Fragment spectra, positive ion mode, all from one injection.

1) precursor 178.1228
* 178.123; 100 = C11H16NO+ (precursor)
* 119.049; 40 = C8H7O+
* 91.054; 11 = C7H7+
Annotation: Ion formula C11H16NO+; adduct and structure open. (p = 1.00). tR 1.2 min.

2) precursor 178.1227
* 178.123; 100 = C11H16NO+ (precursor)
* 119.049; 40 = C8H7O+
* 91.054; 11 = C7H7+
Annotation: Ion formula C11H16NO+; adduct and structure open. (p = 1.00). tR 1.0 min.

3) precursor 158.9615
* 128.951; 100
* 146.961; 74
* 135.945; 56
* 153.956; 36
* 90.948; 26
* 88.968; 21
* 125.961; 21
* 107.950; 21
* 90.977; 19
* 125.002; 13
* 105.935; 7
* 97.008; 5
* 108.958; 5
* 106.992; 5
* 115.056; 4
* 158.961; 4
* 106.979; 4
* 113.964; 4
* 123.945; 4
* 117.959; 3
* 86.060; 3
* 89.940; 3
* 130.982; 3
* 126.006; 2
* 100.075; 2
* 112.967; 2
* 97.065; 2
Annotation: Reads as inorganic or metal-containing ion. (p = 0.80). tR 1.0 min.

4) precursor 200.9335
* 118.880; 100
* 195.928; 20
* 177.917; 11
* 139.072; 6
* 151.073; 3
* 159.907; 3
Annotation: Reads as inorganic or metal-containing ion. (p = 0.80). tR 0.7 min.

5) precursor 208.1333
* 149.060; 100 = C9H9O2+
* 208.133; 93 = C12H18NO2+ (precursor)
* 84.960; 22
* 143.997; 10
* 122.019; 9
* 107.049; 9 = C7H7O+
* 102.970; 5
* 125.986; 4
* 120.981; 2
* 184.969; 2
Annotation: Ion formula C12H18NO2+; adduct and structure open. This scan alone may not settle the call. (p = 0.98). tR 0.7 min.
Ranked candidates for C12H17NO2 [M]+: Phenylalanine betaine, C[N+](C)(C)C(Cc1ccccc1)C(=O)[O-], p=0.11 | not listed, p=0.89

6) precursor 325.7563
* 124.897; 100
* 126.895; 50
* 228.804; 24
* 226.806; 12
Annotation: Reads as inorganic or metal-containing ion. (p = 0.80). tR 0.7 min.

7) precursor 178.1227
* 178.123; 100 = C11H16NO+ (precursor)
* 119.049; 41 = C8H7O+
* 91.054; 11 = C7H7+
Annotation: Ion formula C11H16NO+; adduct and structure open. (p = 1.00). tR 1.1 min.

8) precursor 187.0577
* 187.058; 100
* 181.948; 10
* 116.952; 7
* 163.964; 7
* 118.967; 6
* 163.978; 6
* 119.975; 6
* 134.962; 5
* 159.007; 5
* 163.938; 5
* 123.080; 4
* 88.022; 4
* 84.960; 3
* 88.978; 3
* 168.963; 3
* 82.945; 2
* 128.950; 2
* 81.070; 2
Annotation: Best ion formula, uncertain: C6H12NaO5+. This scan alone may not settle the call. tR 0.7 min.

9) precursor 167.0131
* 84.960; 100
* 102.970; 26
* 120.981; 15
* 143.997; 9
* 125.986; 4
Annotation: Reads as inorganic or metal-containing ion. (p = 0.80). tR 0.8 min.

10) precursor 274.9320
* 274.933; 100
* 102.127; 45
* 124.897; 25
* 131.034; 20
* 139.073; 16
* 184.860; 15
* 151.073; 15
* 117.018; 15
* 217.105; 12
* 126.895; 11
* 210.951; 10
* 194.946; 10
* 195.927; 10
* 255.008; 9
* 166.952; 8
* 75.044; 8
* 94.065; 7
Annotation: Not annotated. tR 0.7 min.

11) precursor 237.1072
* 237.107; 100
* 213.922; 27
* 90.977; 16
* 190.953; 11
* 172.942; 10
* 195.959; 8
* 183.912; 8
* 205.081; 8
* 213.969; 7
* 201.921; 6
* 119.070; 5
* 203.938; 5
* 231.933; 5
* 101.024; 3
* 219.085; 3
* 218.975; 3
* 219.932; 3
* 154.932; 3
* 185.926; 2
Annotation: Mass differences fit CH4O to 205.081. Small ions: 119.070 C5H11O3+, 101.024 C4H5O3+. tR 1.1 min.

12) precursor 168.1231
* 89.060; 100 = C4H9O2+ (*CCOCCO)
* 151.096; 56 = C6H15O4+
* 84.960; 22
* 133.086; 12 = C6H13O3+
* 144.997; 10
* 107.070; 6 = C4H11O3+ (*OCCOCCO)
* 102.970; 6
* 130.982; 4
* 85.963; 4
* 120.981; 4
* 116.966; 2
Annotation: Likely Triethylene glycol, OCCOCCOCCO (C6H14O4, [M+NH4]+). Likely class: Organooxygen compounds. (p = 0.81). tR 1.0 min.
Ranked candidates for C6H14O4 [M+NH4]+: Triethylene glycol, OCCOCCOCCO, p=0.81 | not listed, p=0.19

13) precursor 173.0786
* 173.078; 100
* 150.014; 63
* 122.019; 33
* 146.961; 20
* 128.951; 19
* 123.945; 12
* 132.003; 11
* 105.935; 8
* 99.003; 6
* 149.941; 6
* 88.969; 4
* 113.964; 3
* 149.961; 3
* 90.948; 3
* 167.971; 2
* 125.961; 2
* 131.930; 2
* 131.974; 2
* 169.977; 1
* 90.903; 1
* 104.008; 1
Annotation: Best ion formula, uncertain: C6H14NaO4+. This scan alone may not settle the call. Some main peaks are unassigned, so the spectrum may be mixed. tR 1.0 min.

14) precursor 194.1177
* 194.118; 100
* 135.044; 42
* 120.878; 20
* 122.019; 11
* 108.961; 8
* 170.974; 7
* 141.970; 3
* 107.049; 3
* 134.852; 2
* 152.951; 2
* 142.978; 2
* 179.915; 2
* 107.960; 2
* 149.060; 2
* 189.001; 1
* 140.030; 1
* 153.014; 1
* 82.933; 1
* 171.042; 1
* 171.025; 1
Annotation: Ion formula C11H16NO2+; adduct and structure open. tR 0.8 min.

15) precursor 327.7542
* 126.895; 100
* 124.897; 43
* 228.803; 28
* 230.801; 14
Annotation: Reads as inorganic or metal-containing ion. (p = 0.80). tR 0.7 min.

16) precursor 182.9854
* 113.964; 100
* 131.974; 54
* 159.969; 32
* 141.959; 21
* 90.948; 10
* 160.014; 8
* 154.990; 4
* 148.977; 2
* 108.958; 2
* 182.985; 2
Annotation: Reads as inorganic or metal-containing ion. (p = 0.80). tR 0.8 min.

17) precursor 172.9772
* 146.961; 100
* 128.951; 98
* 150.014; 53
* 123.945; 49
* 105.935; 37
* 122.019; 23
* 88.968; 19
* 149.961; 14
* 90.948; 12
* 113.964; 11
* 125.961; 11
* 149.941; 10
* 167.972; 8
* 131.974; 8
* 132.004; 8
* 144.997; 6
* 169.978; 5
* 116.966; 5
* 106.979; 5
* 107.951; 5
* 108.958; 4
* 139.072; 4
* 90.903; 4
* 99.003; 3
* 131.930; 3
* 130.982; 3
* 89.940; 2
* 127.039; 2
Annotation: Reads as inorganic or metal-containing ion. (p = 0.80). tR 0.9 min.

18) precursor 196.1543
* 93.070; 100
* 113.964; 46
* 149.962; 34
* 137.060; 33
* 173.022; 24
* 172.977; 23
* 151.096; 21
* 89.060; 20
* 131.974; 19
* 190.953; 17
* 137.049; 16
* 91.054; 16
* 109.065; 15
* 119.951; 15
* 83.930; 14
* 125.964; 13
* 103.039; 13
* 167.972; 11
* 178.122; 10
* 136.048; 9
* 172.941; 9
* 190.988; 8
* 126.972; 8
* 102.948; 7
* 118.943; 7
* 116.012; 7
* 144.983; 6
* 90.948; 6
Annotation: Best ion formula, uncertain: C8H22NO4+. This scan alone may not settle the call. tR 1.1 min.

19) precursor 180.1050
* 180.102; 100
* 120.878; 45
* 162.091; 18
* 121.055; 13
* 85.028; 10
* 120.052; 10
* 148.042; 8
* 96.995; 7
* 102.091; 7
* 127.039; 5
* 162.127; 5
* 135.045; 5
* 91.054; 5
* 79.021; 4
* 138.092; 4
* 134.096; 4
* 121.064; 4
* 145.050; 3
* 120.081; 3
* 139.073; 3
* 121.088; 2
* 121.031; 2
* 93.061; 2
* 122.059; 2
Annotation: Small ions: 102.091 C5H12NO+. tR 0.7 min.

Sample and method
MS platform: Q Exactive
Study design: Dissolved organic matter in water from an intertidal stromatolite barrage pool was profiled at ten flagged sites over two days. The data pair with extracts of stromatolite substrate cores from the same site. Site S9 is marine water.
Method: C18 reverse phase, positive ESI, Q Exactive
Run type: blank
Project: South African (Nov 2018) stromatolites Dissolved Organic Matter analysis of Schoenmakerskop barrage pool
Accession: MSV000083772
